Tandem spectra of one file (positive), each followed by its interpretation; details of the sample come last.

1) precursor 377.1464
Main peaks [> 15 %]: 243.088, 377.146 [precursor]. Other peaks [≤ 15 %]: 57.034 [C3H5O+], 69.034 [C4H5O+], 99.044 [C5H7O2+], 110.120, 141.021, 172.088 [C10H10N3+], 178.959, 215.253, 216.077 [C11H10N3O2+], 222.816, 224.782, 243.061, 262.880, 273.210, 289.759.
Interpretation: [M+H]+ of C17H20N4O6, probably Riboflavin, Cc1cc2nc3c(=O)[nH]c(=O)nc-3n(CC(O)C(O)C(O)CO)c2cc1C. Likely class: Pteridines and derivatives. It comes off at 4.4 min.
Ranked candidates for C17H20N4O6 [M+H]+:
Riboflavin, Cc1cc2nc3c(=O)[nH]c(=O)nc-3n(CC(O)C(O)C(O)CO)c2cc1C (0.88)
none of these (0.12)

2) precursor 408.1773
Main peaks [> 15 %]: 70.066 [C4H8N+], 136.076 [C8H10NO+], 245.113 [C10H17N2O5+]. Other peaks [≤ 15 %]: 108.879, 224.788, 224.811, 233.129 [C13H17N2O2+], 342.911.
Interpretation: [M+H]+ of C19H25N3O7; probably Tyr-Pro-Glu, NC(Cc1ccc(O)cc1)C(=O)N1CCCC1C(=O)NC(CCC(=O)O)C(=O)O or a near isomer. Likely class: Polypeptides. It comes off at 1.6 min.
Ranked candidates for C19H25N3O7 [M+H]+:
Tyr-Pro-Glu, NC(Cc1ccc(O)cc1)C(=O)N1CCCC1C(=O)NC(CCC(=O)O)C(=O)O (0.76)
none of these (0.24)

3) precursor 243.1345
Main peaks [> 15 %]: 84.045 [C4H6NO+], 86.097 [C5H12N+], 197.129 [C10H17N2O2+]. Other peaks [≤ 15 %]: 129.066 [C5H9N2O2+], 141.066 [C6H9N2O2+], 152.107, 190.985, 224.787, 225.123 [C11H17N2O3+].
Interpretation: C11H19N2O4+; most likely C11H18N2O4 as [M+H]+. No structure assigned. Likely class: Carboxylic acids and derivatives. It comes off at 3.7 min.
Ranked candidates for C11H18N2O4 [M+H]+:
3-(5-butan-2-yl-3,6-dioxopiperazin-2-yl)propanoic acid, CCC(C)C1NC(=O)C(CCC(=O)O)NC1=O (0.07)
PyroglutamylIsoleucine, CCC(C)C(NC(=O)C1CCC(=O)N1)C(=O)O (0.06)
Pyroglutamylleucine, CC(C)CC(NC(=O)C1CCC(=O)N1)C(=O)O (0.05)
none of these (0.82)

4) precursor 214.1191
Main peaks [> 15 %]: 99.092 [C5H11N2+], 113.964, 127.087 [C6H11N2O+], 141.001, 155.082 [C7H11N2O2+], 197.093 [C9H13N2O3+]. Other peaks [≤ 15 %]: 53.039 [C4H5+], 55.017, 72.938, 82.065, 90.948, 95.050 [C6H7O+], 131.974, 158.027, 187.916, 205.928.
Interpretation: C9H16N3O3+; most likely C9H15N3O3 as [M+H]+. No structure assigned. Likely class: Carboxylic acids and derivatives. It comes off at 1.3 min.
Ranked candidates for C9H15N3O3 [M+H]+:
2-[(2S,5S)-3,6-dioxo-5-propan-2-ylpiperazin-2-yl]acetamide, CC(C)C1NC(=O)C(CC(N)=O)NC1=O (in silico) (0.21)
none of these (0.79)

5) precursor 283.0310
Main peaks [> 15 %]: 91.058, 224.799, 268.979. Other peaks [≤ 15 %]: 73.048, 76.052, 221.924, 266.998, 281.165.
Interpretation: Reads as inorganic or metal-containing ion. It comes off at 3.7 min.

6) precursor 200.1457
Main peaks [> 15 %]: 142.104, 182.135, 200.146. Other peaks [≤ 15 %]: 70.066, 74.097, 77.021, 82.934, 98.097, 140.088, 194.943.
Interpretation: Neutral losses: H2O to 182.135. Small ions: 98.097 C6H12N+, 74.097 C4H12N+. It comes off at 1.5 min.

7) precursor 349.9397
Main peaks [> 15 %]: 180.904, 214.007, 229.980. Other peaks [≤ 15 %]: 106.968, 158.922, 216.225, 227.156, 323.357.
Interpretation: Reads as inorganic or metal-containing ion. It comes off at 1.0 min.

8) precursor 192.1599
Main peaks [> 15 %]: 88.040 [C3H6NO2+], 98.097 [C6H12N+], 116.107 [C6H14NO+], 146.027, 156.139 [C9H18NO+], 174.149 [C9H20NO2+], 192.160 [precursor]. Other peaks [≤ 15 %]: 55.055, 56.050 [C3H6N+], 58.996, 59.050 [C3H7O+], 62.982, 69.070, 70.066 [C4H8N+], 81.071 [C6H9+], 86.991, 100.022, 105.001, 114.092 [C6H12NO+], 132.049, 138.128.
Interpretation: Tentatively Triisopropanolamine, CC(O)CN(CC(C)O)CC(C)O (C9H21NO3, [M+H]+). Likely class: Organonitrogen compounds. It comes off at 1.1 min.
Ranked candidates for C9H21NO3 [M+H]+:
Triisopropanolamine, CC(O)CN(CC(C)O)CC(C)O (0.63)
1-[2-hydroxypropan-2-yl(1-hydroxypropyl)amino]propan-1-ol, CCC(O)N(C(O)CC)C(C)(C)O (0.05)
none of these (0.32)

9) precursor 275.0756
Main peaks [> 15 %]: 159.028 [C5H4N4NaO+], 174.992, 193.003. Other peaks [≤ 15 %]: 56.966, 70.066, 224.803.
Interpretation: Tentatively Thymine, Cc1cnc(O)nc1O (C5H6N2O2, [2M+Na]+). This ion alone may not settle the call. It comes off at 1.3 min.

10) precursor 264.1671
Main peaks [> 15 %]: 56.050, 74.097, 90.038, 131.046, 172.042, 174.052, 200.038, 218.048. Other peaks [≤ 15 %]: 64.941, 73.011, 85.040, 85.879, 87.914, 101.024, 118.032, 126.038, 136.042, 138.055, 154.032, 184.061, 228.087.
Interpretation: Small ions: 85.040 C3H5N2O+. It comes off at 1.1 min.

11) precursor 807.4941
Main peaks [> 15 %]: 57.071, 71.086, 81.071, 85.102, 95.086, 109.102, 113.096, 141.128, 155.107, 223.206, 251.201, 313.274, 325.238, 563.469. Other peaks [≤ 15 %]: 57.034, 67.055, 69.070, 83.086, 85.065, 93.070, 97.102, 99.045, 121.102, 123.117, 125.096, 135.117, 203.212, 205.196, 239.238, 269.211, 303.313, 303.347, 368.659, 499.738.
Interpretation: Small ions: 155.107 C9H15O2+, 141.128 C9H17O+, 135.117 C10H15+, 125.096 C8H13O+, 123.117 C9H15+, 121.102 C9H13+, 113.096 C7H13O+, 109.102 C8H13+, 99.045 C5H7O2+, 97.102 C7H13+, 93.070 C7H9+, 85.102 C6H13+, 83.086 C6H11+, 81.071 C6H9+, 71.086 C5H11+, 69.070 C5H9+. It comes off at 15.1 min.

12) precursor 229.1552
Main peaks [> 15 %]: 70.066 [C4H8N+], 86.097 [C5H12N+], 116.071 [C5H10NO2+], 154.982, 172.953, 199.008. Other peaks [≤ 15 %]: 116.967, 136.931, 142.982, 149.012, 154.943, 168.998, 172.993, 180.998, 190.963, 211.009, 222.941, 222.962, 229.155 [precursor].
Interpretation: C11H21N2O3+; most likely C11H20N2O3 as [M+H]+. No structure assigned. Likely class: Carboxylic acids and derivatives. It comes off at 1.7 min.

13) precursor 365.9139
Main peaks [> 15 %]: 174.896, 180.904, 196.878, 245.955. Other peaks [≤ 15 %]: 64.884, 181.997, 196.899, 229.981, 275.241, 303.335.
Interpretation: Reads as inorganic or metal-containing ion. It comes off at 1.0 min.

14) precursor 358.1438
Main peaks [> 15 %]: 70.066 [C4H8N+], 116.071 [C5H10NO2+], 167.081 [C8H11N2O2+]. Other peaks [≤ 15 %]: 56.050 [C3H6N+], 161.879, 176.221, 223.923, 223.945, 267.117 [C13H19N2O2S+], 281.076.
Interpretation: C15H24N3O5S+; most likely C15H23N3O5S as [M+H]+. No structure assigned. It comes off at 4.3 min.
Ranked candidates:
CSCCC(NC(=O)C1CCC(=O)N1)C(=O)N1CCCC1C(=O)O as [M+H]+ (in silico) (0.20)
Glu-Met-Pro, CSCCC(NC(=O)C(N)CCC(=O)O)C(=O)N1CCCC1C(=O)O as [M+H-H2O]+ (0.05)
none of these (0.75)

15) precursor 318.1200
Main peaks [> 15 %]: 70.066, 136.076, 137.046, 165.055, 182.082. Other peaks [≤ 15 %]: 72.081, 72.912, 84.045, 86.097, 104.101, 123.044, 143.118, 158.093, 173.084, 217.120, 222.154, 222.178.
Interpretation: Tentative formulas, best first: C14H16N5O4+ 0.58; C14H24NO3S2+ 0.41. If right, neutral C14H15N5O4, [M+H]+. Assuming C14H16N5O4+: peaks explained: 182.082 C9H12NO3+, 165.055 C9H9O3+, 158.093 C6H12N3O2+, 137.046 C5H5N4O+, 136.076 C8H10NO+, 123.044 C7H7O2+, 84.045 C4H6NO+, 72.081 C4H10N+, 70.066 C4H8N+. It comes off at 1.2 min.

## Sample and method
Sample origin: Escherichia coli
Instrument: Q Exactive HF
Sample: extract: 20% methanol; treatment: CutA protein flow injection; genotype: cutA knockout
Title: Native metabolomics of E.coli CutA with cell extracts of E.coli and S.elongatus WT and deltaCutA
